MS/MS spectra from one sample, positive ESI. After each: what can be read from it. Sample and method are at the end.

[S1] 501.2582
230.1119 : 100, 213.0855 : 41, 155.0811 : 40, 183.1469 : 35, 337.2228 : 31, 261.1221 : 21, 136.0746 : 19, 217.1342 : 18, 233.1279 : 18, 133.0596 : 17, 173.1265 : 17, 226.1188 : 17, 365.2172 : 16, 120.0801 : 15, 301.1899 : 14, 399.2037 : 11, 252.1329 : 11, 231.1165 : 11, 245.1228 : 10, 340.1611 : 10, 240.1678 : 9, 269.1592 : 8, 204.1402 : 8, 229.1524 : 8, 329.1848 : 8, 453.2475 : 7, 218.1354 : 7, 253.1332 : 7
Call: Fragments with one fitting formula: 120.0801 C8H10N+. Tentative formulas, best first: C27H37N2O7+ (score 0.09, explains 95%). RT 4.5 min.

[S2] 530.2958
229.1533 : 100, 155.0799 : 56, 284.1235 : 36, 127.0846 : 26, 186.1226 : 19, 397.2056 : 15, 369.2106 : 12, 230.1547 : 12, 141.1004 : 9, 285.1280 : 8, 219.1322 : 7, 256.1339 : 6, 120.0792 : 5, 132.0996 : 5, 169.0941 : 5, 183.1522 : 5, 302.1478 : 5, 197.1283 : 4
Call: [M+H]+ of C27H39N5O6; a weak lead is CCC(C)C(NC(=O)C1CCCN1C(=O)C(Cc1ccccc1)NC(=O)C1CCCN1C(=O)CN)C(=O)O or something close to it. Estimated probability 0.52. RT 4.5 min.
Chance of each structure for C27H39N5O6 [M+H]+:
CCC(C)C(NC(=O)C1CCCN1C(=O)C(Cc1ccccc1)NC(=O)C1CCCN1C(=O)CN)C(=O)O (0.29)
CC(C)CC(NC(=O)C1CCCN1C(=O)C(Cc1ccccc1)NC(=O)C1CCCN1C(=O)CN)C(=O)O (0.17)
none of these (0.54)
Peak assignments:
120.0792 = C8H10N+
141.1004 = C7H13N2O+
155.0799 = C7H11N2O2+
186.1226 = C8H16N3O2+
197.1283 = C10H17N2O2+
219.1322 = C9H19N2O4+
229.1533 = C11H21N2O3+
256.1339 = C16H18NO2+
284.1235 = C12H18N3O5+
302.1478 = C16H20N3O3+
369.2106 = C17H29N4O5+
397.2056 = C18H29N4O6+

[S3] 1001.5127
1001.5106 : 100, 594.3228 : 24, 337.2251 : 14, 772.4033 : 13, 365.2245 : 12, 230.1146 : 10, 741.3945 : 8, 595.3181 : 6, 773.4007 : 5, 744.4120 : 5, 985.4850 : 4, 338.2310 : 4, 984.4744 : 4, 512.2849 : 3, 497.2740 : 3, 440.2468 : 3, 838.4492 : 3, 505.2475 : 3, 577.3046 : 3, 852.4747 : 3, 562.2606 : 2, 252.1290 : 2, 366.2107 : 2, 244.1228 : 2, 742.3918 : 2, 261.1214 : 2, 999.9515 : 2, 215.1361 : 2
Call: Ion formula probably C50H69N10O12+. This scan alone may not settle the call. Estimated probability 0.82. RT 4.5 min.
Chance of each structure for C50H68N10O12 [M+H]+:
CCC(C)C(NC(=O)C1CCCN1C(=O)CNC(=O)C1CCCN1C(=O)C(Cc1ccccc1)NC(=O)C1CCCN1C(=O)C(N)Cc1ccc(O)cc1)C(=O)N1CCCC1C(=O)NC(CC(N)=O)C(=O)O (0.21)
none of these (0.79)
Peak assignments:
244.1228 = C5H18N5O6+
337.2251 = C22H29N2O+
984.4744 = C50H66N9O12+ (loss of NH3)
1001.5106 = C50H69N10O12+ precursor

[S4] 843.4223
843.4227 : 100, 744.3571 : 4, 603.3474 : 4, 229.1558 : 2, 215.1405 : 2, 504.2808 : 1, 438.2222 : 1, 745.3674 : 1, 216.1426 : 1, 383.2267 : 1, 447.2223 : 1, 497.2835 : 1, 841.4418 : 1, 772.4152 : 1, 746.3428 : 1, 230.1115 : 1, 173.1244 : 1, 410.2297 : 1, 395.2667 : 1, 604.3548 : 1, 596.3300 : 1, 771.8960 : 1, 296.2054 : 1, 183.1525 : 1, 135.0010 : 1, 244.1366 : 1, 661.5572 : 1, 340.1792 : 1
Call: C38H60N8NaO12+; most likely C38H60N8O12 as [M+Na]+. No structure assigned. This ion alone may not settle the call. Estimated probability 0.86. RT 4.5 min.

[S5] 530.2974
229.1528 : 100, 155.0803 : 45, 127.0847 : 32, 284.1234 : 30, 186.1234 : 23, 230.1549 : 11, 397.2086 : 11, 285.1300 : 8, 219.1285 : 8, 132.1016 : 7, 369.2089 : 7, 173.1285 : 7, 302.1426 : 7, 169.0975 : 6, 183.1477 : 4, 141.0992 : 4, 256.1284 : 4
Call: [M+H]+ of C27H39N5O6; a weak lead is CCC(C)C(NC(=O)C1CCCN1C(=O)C(Cc1ccccc1)NC(=O)C1CCCN1C(=O)CN)C(=O)O or something close to it. Estimated probability 0.52. RT 4.5 min.
Chance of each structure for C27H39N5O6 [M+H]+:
CCC(C)C(NC(=O)C1CCCN1C(=O)C(Cc1ccccc1)NC(=O)C1CCCN1C(=O)CN)C(=O)O (0.29)
CC(C)CC(NC(=O)C1CCCN1C(=O)C(Cc1ccccc1)NC(=O)C1CCCN1C(=O)CN)C(=O)O (0.17)
none of these (0.54)
Peak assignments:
132.1016 = C6H14NO2+
155.0803 = C7H11N2O2+
169.0975 = C8H13N2O2+
173.1285 = C8H17N2O2+
183.1477 = C10H19N2O+
186.1234 = C8H16N3O2+
229.1528 = C11H21N2O3+
256.1284 = C11H18N3O4+
284.1234 = C12H18N3O5+
302.1426 = C11H20N5O5+
369.2089 = C17H29N4O5+

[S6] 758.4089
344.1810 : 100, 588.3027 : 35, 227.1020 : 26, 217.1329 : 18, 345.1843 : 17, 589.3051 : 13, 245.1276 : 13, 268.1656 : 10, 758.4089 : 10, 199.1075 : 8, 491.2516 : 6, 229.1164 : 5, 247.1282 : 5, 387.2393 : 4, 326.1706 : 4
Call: C37H56N7O10+; most likely C37H55N7O10 as [M+H]+. No structure assigned. Estimated probability 0.88. RT 4.3 min.
Chance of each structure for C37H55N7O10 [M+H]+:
CC(NC(=O)C(N)C(C)C)C(=O)N1CCCC1C(=O)NC(Cc1ccccc1)C(=O)N1CCCC1C(=O)NC(CCC(=O)O)C(=O)NC(C(=O)O)C(C)C (in silico) (0.22)
none of these (0.78)
Peak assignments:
199.1075 = C9H15N2O3+
217.1329 = C13H17N2O+
245.1276 = C14H17N2O2+
758.4089 = C37H56N7O10+ precursor

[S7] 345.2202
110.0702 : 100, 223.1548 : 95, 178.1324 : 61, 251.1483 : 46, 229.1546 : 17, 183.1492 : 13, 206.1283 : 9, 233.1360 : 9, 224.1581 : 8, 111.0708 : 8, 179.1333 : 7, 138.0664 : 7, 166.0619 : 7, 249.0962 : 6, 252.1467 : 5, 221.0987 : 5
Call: Likely magnesium adduct ion: MgC13H34N2O5Na+. Estimated probability 0.51. RT 4.4 min.

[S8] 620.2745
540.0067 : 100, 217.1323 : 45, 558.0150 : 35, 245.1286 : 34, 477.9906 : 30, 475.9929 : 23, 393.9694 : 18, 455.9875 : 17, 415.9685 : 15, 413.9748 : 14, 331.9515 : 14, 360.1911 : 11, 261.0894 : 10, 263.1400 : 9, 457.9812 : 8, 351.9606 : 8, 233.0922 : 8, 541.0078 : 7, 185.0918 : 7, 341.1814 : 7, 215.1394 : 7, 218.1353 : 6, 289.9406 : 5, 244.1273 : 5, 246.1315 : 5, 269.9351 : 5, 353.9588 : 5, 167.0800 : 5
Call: C29H42N5O8S+; most likely C29H41N5O8S as [M+H]+. No structure assigned. Some main peaks are unassigned, so the spectrum may be mixed. RT 4.3 min.

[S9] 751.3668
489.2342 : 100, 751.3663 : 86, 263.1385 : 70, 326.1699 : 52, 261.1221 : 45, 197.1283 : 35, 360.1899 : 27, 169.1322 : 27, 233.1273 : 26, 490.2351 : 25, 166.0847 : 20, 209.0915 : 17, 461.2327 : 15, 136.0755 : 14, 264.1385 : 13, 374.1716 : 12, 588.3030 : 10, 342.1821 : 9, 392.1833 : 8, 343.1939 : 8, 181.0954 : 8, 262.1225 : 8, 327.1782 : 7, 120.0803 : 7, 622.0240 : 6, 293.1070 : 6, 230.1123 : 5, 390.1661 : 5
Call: [M+H]+ of C38H50N6O10; probably CC(C)C(NC(=O)C1CCCN1C(=O)C(N)Cc1ccc(O)cc1)C(=O)NC(CCC(=O)O)C(=O)N1CCCC1C(=O)NC(Cc1ccccc1)C(=O)O or a near isomer. Estimated probability 0.77. RT 4.3 min.
Chance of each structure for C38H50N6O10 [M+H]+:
CC(C)C(NC(=O)C1CCCN1C(=O)C(N)Cc1ccc(O)cc1)C(=O)NC(CCC(=O)O)C(=O)N1CCCC1C(=O)NC(Cc1ccccc1)C(=O)O (0.77)
none of these (0.23)
Peak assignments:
120.0803 = C8H10N+
136.0755 = C8H10NO+
166.0847 = C9H12NO2+
169.1322 = C9H17N2O+
181.0954 = C9H13N2O2+
197.1283 = C10H17N2O2+
209.0915 = C10H13N2O3+
230.1123 = C9H16N3O4+
233.1273 = C13H17N2O2+
261.1221 = C14H17N2O3+
263.1385 = C14H19N2O3+
264.1385 = C18H18NO+
326.1699 = C15H24N3O5+
360.1899 = C19H26N3O4+
751.3663 = C38H51N6O10+ precursor

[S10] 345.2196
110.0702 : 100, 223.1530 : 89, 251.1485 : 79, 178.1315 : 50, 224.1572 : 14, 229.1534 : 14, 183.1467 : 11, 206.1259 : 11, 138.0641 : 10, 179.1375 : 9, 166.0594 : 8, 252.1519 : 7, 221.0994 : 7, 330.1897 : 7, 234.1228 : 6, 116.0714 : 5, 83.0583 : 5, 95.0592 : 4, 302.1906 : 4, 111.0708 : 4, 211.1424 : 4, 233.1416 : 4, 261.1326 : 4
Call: Likely magnesium adduct ion: MgC13H34N2O5Na+. Estimated probability 0.51. RT 4.4 min.

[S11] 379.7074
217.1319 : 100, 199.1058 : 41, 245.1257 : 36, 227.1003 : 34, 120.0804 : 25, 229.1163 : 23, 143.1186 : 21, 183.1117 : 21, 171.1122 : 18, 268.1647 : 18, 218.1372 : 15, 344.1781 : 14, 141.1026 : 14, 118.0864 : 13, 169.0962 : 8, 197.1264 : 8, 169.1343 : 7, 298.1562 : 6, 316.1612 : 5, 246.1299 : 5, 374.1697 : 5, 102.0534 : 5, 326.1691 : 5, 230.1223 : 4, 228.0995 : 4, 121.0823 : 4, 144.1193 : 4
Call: Fragments with one fitting formula: 141.1026 C7H13N2O+, 120.0804 C8H10N+, 118.0864 C5H12NO2+. Often a marker: 120.0804 (phenylalanine immonium); isomers are possible. RT 4.4 min.

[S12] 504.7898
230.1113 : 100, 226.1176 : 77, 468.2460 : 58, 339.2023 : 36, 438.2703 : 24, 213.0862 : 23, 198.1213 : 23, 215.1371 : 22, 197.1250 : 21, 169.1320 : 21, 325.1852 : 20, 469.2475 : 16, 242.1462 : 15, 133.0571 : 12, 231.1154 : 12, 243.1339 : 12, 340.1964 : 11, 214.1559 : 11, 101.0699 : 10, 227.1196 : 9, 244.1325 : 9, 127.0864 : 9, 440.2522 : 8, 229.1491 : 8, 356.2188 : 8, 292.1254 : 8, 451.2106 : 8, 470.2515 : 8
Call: Fragments with one fitting formula: 101.0699 C4H9N2O+. RT 4.3 min.

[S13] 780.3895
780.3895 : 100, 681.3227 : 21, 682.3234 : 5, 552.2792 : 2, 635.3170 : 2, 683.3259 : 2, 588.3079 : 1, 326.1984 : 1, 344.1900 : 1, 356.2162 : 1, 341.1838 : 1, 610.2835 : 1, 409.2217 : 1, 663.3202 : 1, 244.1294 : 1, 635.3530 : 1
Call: C37H55N7NaO10+; most likely C37H55N7O10 as [M+Na]+. No structure assigned. This ion alone may not settle the call. Estimated probability 0.82. RT 4.3 min.

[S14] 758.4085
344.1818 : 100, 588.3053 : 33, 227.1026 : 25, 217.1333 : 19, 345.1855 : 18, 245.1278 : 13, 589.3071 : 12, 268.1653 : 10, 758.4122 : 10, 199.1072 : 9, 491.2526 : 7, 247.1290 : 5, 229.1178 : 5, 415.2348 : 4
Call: C37H56N7O10+; most likely C37H55N7O10 as [M+H]+. No structure assigned. Estimated probability 0.88. RT 4.4 min.
Chance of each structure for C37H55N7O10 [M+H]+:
CC(NC(=O)C(N)C(C)C)C(=O)N1CCCC1C(=O)NC(Cc1ccccc1)C(=O)N1CCCC1C(=O)NC(CCC(=O)O)C(=O)NC(C(=O)O)C(C)C (in silico) (0.22)
none of these (0.78)
Peak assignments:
199.1072 = C9H15N2O3+
217.1333 = C13H17N2O+
245.1278 = C14H17N2O2+
588.3053 = C34H42N3O6+
758.4122 = C37H56N7O10+ precursor

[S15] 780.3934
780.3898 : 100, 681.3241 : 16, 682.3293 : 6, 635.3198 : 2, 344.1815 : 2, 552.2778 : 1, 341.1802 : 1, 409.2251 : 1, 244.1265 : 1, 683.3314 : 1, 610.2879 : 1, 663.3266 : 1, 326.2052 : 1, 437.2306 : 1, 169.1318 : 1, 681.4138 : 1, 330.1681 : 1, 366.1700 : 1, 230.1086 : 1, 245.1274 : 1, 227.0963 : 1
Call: C37H55N7NaO10+; most likely C37H55N7O10 as [M+Na]+. No structure assigned. This ion alone may not settle the call. Estimated probability 0.79. RT 4.3 min.
Peak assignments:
169.1318 = C9H17N2O+
227.0963 = C5H15N4O6+
681.3241 = C34H45N6O9+ (loss of C3H10NNaO)
780.3898 = C37H55N7NaO10+ precursor

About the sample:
Source: Staphylococcus aureus
Acquired on: impact
Medium: RPMI + 10% LB
Method: positive polarity, MS2
Strain: D712
Time: 0.75 h
Dataset: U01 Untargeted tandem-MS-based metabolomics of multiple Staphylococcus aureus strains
